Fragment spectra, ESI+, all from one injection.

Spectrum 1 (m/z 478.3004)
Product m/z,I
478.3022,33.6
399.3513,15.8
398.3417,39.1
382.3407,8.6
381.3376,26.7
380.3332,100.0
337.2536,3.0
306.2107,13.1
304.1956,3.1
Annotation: Ion formula probably C27H44NO4S+. Likely class: Steroids and steroid derivatives. tR 266 s.
Assigned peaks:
  306.2107 = C15H32NO3S+
  380.3332 = C27H42N+
  398.3417 = C27H44NO+
  478.3022 = precursor

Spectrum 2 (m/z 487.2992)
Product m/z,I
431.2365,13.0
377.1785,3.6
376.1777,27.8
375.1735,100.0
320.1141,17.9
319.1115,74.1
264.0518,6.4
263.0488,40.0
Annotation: [M+H]+ of C29H43O4P; best candidate, uncertain: CC(C)(C)c1cc2c(c(C(C)(C)C)c1)OP(=O)(O)Oc1c(cc(C(C)(C)C)cc1C(C)(C)C)C2. Likely class: Organic phosphoric acids and derivatives. tR 468 s.
Chance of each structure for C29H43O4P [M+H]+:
  CC(C)(C)c1cc2c(c(C(C)(C)C)c1)OP(=O)(O)Oc1c(cc(C(C)(C)C)cc1C(C)(C)C)C2 0.53
  CC(C)(C)c1ccc2c(C(C)(C)C)c1Cc1c(C(C)(C)C)ccc(c1C(C)(C)C)OP(=O)(O)O2 0.04
  COP1(=O)Oc2c(cc(C(C)(C)C)cc2C(C)(C)C)-c2cc(C(C)(C)C)cc(C(C)(C)C)c2O1 0.04
  CC(C)(C)c1cc2c(c(C(C)(C)C)c1)Cc1c(cc(C(C)(C)C)cc1C(C)(C)C)OP(=O)(O)O2 0.04
  something else 0.35
Assigned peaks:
  263.0488 = C13H12O4P+
  319.1115 = C17H20O4P+
  375.1735 = C21H28O4P+
  431.2365 = C25H36O4P+

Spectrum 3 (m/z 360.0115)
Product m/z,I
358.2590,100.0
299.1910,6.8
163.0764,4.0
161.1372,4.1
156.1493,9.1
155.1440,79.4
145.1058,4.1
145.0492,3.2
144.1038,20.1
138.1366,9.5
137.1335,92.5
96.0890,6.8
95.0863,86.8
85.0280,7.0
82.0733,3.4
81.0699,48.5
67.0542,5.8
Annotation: Low-mass fragments fit 144.1038 C7H14NO2+, 137.1335 C10H17+, 95.0863 C7H11+, 81.0699 C6H9+, 67.0542 C5H7+. No confident formula. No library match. tR 280 s.

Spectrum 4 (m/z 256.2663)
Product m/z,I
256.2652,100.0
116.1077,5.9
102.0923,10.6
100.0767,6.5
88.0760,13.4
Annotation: [M+H]+ of C16H33NO; probably Palmitamide, CCCCCCCCCCCCCCCC(N)=O or a near isomer. Likely class: Fatty Acyls. tR 466 s.
Chance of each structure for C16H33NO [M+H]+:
  Palmitamide, CCCCCCCCCCCCCCCC(N)=O 0.76
  something else 0.24
Assigned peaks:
  88.0760 = C4H10NO+
  100.0767 = C5H10NO+
  102.0923 = C5H12NO+
  116.1077 = C6H14NO+
  256.2652 = precursor

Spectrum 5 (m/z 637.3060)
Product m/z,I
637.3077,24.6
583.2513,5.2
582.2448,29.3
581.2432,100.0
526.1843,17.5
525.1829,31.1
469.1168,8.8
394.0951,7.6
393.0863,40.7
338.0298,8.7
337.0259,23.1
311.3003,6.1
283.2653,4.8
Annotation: Ion formula probably C33H51O8P2+. tR 477 s.
Chance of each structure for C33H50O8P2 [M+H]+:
  CC(C)(C)c1ccc(OP2(=O)OCC3(CO2)COP(=O)(Oc2ccc(C(C)(C)C)cc2C(C)(C)C)OC3)c(C(C)(C)C)c1 0.47
  something else 0.53
Assigned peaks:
  283.2653 = C18H35O2+
  337.0259 = C11H15O8P2+
  393.0863 = C15H23O8P2+
  525.1829 = C25H35O8P2+
  581.2432 = C29H43O8P2+
  637.3077 = precursor

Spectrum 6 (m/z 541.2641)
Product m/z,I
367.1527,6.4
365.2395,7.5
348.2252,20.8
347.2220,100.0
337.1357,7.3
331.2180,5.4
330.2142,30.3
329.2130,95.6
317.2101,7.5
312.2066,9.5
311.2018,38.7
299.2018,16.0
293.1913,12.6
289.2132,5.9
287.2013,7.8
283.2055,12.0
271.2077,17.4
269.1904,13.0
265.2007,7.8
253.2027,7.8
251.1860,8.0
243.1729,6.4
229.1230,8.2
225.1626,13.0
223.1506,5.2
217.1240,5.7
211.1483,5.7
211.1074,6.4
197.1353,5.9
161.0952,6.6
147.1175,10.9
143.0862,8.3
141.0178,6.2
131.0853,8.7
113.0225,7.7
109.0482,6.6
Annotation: Tentatively CC12CCC(OC3OC(C(=O)O)C(O)C(O)C3O)CC1CCC1C2C(=O)CC2(C)C1CCC2(O)C(=O)CO or a related isomer (C27H40O11, [M+H]+). tR 246 s.
Chance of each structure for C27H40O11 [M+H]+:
  CC12CCC(OC3OC(C(=O)O)C(O)C(O)C3O)CC1CCC1C2C(=O)CC2(C)C1CCC2(O)C(=O)CO 0.33
  CC12CCC(O)CC1CCC1C2C(=O)CC2(C)C1CCC2(O)C(=O)COC1OC(C(=O)O)C(O)C(O)C1O 0.23
  something else 0.44
Assigned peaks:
  131.0853 = C10H11+
  143.0862 = C11H11+
  147.1175 = C11H15+
  211.1483 = C16H19+
  217.1240 = C14H17O2+
  223.1506 = C17H19+
  229.1230 = C15H17O2+
  251.1860 = C12H27O5+
  269.1904 = C19H25O+
  271.2077 = C19H27O+
  287.2013 = C19H27O2+
  293.1913 = C21H25O+
  299.2018 = C20H27O2+
  311.2018 = C21H27O2+
  329.2130 = C21H29O3+
  347.2220 = C21H31O4+

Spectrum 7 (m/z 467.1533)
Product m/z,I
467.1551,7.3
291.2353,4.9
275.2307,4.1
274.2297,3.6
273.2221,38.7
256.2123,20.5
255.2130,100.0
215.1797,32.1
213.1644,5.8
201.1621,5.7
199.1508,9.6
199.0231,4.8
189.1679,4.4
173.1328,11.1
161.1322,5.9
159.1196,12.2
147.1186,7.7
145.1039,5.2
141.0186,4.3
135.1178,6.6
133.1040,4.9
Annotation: Likely formula C20H28O11 ([M+Na]+, ion C20H28NaO11+). This scan alone may not settle the call. tR 288 s.
Assigned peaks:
  135.1178 = C10H15+
  141.0186 = C6H5O4+
  147.1186 = C11H15+
  173.1328 = C13H17+
  199.0231 = C6H8NaO6+
  213.1644 = C16H21+
  467.1551 = precursor

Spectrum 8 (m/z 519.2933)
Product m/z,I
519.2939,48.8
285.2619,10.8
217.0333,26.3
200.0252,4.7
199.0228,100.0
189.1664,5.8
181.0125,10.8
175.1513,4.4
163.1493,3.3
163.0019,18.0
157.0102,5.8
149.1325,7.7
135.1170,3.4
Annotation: [M+Na]+ of C27H44O8; probably Pregnanediol glucuronide, CC(O)C1CCC2C3CCC4CC(OC5OC(C(=O)O)C(O)C(O)C5O)CCC4(C)C3CCC12C or a near isomer. Likely class: Steroids and steroid derivatives. tR 306 s.
Chance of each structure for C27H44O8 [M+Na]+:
  Pregnanediol glucuronide, CC(O)C1CCC2C3CCC4CC(OC5OC(C(=O)O)C(O)C(O)C5O)CCC4(C)C3CCC12C 0.72
  something else 0.28
Assigned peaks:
  149.1325 = C11H17+
  163.0019 = C6H4NaO4+
  181.0125 = C6H6NaO5+
  199.0228 = C6H8NaO6+
  217.0333 = C6H10NaO7+
  519.2939 = precursor

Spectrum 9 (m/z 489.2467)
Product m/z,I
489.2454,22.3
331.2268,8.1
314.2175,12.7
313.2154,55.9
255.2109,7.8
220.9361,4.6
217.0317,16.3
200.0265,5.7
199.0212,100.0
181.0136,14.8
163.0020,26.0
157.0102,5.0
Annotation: The ion is C25H38NaO8+. tR 289 s.

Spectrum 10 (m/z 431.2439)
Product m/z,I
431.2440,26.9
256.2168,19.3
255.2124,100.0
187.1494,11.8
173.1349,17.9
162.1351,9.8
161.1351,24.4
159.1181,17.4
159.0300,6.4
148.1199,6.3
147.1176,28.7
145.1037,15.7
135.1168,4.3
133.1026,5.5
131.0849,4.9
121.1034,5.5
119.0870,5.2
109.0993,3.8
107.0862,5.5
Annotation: [M+H-2H2O]+ of C25H38O8; probably Androsterone glucuronide, CC12CCC3C(CCC4CC(OC5OC(C(=O)O)C(O)C(O)C5O)CCC43C)C1CCC2=O or a near isomer. Likely class: Steroids and steroid derivatives. tR 289 s.
Chance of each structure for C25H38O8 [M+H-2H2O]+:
  Androsterone glucuronide, CC12CCC3C(CCC4CC(OC5OC(C(=O)O)C(O)C(O)C5O)CCC43C)C1CCC2=O 0.81
  5alpha-dihydrotestosterone 17-O-(beta-glucuronate), CC12CCC(=O)CC1CCC1C2CCC2(C)C(OC3OC(C(=O)O)C(O)C(O)C3O)CCC12 0.06
  something else 0.13
Assigned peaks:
  107.0862 = C8H11+
  119.0870 = C9H11+
  133.1026 = C10H13+
  135.1168 = C10H15+
  147.1176 = C11H15+
  159.0300 = C6H7O5+
  159.1181 = C12H15+
  187.1494 = C14H19+
  255.2124 = C19H27+
  431.2440 = precursor

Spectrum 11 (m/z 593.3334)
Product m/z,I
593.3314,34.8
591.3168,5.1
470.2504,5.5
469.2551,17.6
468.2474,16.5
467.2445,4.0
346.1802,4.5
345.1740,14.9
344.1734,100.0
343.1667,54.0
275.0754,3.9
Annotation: Likely formula C33H44N4O6 ([M+H]+, ion C33H45N4O6+). Likely class: Tetrapyrroles and derivatives. tR 247 s.
Chance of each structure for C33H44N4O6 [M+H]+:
  CCC1=C(C)C(Cc2[nH]c(C=C3N=C(CC4NC(=O)C(C)C4CC)C(C)=C3CCC(=O)O)c(CCC(=O)O)c2C)NC1=O (in silico) 0.16
  something else 0.84
Assigned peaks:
  343.1667 = C19H23N2O4+
  467.2445 = C28H35O6+
  593.3314 = precursor

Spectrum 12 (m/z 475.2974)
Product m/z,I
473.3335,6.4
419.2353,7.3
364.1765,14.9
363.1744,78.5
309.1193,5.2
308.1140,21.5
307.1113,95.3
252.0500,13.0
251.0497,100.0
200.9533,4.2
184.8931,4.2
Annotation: The ion is C28H44O4P+. tR 481 s.
Assigned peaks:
  307.1113 = C16H20O4P+
  363.1744 = C20H28O4P+
  419.2353 = C24H36O4P+

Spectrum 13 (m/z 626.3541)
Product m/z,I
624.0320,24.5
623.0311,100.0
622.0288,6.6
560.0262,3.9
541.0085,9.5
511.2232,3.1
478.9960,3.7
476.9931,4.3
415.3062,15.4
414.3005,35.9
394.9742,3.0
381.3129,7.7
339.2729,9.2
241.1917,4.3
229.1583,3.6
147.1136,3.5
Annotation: The ion is C32H52NO11+. Some main peaks are unassigned, so the spectrum may be mixed. tR 290 s.

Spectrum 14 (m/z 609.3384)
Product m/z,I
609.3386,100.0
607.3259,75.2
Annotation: Ion formula probably C34H48NaO8+. What was isolated is the M+2 isotope of that ion. tR 453 s.

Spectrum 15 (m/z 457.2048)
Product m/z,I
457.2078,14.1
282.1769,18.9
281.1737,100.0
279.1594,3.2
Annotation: Likely metal adduct ion. tR 243 s.

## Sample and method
Species: Homo sapiens
Instrument: maXis
Study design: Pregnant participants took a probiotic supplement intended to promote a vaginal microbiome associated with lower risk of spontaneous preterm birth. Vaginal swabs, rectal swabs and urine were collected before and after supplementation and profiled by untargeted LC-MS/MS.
Sample metadata: method: C18 RP-UHPLC, positive, Bruker maXis Impact; material: urine; clinical group: pregnant; treatment: before probiotic supplement
Dataset: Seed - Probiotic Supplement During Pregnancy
